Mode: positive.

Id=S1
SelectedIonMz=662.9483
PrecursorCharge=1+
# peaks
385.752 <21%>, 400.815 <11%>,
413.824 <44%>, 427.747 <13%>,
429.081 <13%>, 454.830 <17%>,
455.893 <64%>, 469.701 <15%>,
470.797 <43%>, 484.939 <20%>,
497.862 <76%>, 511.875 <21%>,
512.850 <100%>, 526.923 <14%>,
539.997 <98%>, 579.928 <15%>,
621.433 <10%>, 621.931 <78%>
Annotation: Likely inorganic or metal-containing ion. Estimated probability 0.65. Retention 21.9 min.

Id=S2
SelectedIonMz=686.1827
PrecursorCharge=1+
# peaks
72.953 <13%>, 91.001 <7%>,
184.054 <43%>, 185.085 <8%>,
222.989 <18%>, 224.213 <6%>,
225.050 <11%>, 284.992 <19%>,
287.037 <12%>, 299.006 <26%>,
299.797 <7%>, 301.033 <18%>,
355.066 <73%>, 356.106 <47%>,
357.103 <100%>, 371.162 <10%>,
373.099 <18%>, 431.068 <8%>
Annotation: Likely siloxane background ion. A better scan would help confirm this. Estimated probability 0.93. Retention 21.9 min.

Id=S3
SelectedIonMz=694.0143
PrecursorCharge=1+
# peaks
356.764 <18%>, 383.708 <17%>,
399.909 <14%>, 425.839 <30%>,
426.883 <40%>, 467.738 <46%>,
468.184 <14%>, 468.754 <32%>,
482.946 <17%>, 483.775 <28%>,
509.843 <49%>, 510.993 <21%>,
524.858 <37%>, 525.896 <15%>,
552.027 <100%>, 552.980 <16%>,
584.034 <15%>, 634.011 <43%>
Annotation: Likely inorganic or metal-containing ion. Estimated probability 0.65. Retention 21.9 min.

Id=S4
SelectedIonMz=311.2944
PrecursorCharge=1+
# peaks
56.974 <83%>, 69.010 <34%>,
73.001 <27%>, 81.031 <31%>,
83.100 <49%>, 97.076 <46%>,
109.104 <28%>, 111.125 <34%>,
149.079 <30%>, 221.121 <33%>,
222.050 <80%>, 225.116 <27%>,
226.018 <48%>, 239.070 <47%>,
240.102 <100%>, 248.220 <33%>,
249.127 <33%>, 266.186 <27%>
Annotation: Ion formula probably C20H39O2+. Much of the strong signal is not assigned to this ion. Retention 21.9 min.

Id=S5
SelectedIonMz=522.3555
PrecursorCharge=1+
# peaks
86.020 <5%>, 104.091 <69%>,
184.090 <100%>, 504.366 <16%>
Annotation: Ion formula probably C26H53NO7P+. A better scan would help confirm this. Retention 21.9 min.

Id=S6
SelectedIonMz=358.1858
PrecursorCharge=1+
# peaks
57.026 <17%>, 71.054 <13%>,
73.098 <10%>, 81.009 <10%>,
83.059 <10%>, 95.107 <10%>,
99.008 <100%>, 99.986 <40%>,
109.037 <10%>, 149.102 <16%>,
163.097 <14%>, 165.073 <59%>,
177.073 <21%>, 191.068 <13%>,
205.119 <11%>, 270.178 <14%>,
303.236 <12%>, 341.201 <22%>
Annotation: Ion formula probably C17H28NO7+. Much of the strong signal is not assigned to this ion. Retention 21.9 min.

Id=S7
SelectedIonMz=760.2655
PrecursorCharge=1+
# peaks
95.089 <4%>, 109.140 <5%>,
184.096 <100%> [C9H14NO3+], 185.145 <6%>,
239.200 <11%> [C15H27O2+], 264.256 <20%>,
282.250 <18%>, 299.106 <8%> [C21H15O2+],
339.279 <7%>, 340.290 <10%>,
341.224 <4%>, 605.532 <9%>
Annotation: Ion formula probably C33H46NO19+. A better scan would help confirm this. Estimated probability 0.83. Retention 21.9 min.

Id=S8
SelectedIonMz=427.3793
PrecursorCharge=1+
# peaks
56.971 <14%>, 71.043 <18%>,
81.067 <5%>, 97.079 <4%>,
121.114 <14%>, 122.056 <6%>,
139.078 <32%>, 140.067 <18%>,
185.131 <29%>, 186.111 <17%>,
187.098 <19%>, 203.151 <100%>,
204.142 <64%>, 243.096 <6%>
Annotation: Ion formula probably C26H51O4+. A better scan would help confirm this. Much of the strong signal is not assigned to this ion. Retention 21.9 min.

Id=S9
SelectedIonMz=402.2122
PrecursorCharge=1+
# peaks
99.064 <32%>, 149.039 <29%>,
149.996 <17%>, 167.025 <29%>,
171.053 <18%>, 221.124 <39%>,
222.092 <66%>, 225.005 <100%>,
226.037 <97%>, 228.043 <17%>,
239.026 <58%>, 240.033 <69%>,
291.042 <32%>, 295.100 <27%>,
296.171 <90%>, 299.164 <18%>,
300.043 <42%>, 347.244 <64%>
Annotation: Likely siloxane background ion. A better scan would help confirm this. Estimated probability 0.93. Retention 21.9 min.

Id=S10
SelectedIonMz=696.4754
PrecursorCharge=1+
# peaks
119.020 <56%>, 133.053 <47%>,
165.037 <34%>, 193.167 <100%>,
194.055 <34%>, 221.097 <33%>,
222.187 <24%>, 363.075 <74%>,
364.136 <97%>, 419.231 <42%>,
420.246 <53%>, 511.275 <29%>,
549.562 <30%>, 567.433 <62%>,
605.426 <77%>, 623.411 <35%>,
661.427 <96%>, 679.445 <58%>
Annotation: Mass differences fit NH3 to 679.445, C5H7NO3 to 567.433. Retention 21.9 min.

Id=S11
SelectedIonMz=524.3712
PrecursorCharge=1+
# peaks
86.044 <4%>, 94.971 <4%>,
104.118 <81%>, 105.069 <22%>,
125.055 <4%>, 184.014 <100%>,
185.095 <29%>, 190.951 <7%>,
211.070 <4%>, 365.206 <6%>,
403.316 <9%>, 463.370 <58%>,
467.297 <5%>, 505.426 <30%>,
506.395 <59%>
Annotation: Ion formula probably C26H55NO7P+. A better scan would help confirm this. Retention 21.9 min.

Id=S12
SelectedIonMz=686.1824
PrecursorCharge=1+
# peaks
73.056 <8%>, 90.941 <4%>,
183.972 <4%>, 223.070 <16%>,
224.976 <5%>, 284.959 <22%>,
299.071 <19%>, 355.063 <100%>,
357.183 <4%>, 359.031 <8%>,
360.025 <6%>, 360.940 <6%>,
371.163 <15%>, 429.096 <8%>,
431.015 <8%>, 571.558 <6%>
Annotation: Likely siloxane background ion. A better scan would help confirm this. Estimated probability 0.93. Retention 21.9 min.

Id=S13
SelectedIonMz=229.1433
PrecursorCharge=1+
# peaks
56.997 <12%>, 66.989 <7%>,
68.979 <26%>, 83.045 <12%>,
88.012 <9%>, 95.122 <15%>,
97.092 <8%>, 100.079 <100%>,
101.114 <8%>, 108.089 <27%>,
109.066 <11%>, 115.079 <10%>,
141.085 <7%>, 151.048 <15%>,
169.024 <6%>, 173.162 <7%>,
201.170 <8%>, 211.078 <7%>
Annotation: Not annotated. Retention 21.9 min.

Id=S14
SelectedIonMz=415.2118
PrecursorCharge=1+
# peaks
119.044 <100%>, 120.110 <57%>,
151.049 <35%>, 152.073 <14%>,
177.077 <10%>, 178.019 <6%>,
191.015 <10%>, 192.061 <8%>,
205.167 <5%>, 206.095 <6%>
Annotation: Ion formula probably C24H31O6+. A better scan would help confirm this. Much of the strong signal is not assigned to this ion. Retention 21.9 min.

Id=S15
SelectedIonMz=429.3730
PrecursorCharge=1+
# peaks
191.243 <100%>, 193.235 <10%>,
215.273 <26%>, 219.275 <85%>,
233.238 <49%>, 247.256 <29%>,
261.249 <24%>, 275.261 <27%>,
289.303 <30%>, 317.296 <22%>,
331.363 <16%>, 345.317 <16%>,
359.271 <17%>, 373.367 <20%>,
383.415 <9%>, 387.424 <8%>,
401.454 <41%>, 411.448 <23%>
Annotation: Composition C29H49O2+; not identified further. A better scan would help confirm this. Much of the strong signal is not assigned to this ion. Retention 21.9 min.

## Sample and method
Sample origin: Homo sapiens
MS platform: Orbitrap Eclipse
Material: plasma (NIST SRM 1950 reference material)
Method: MS/MS in quadrupole linear ion trap
Data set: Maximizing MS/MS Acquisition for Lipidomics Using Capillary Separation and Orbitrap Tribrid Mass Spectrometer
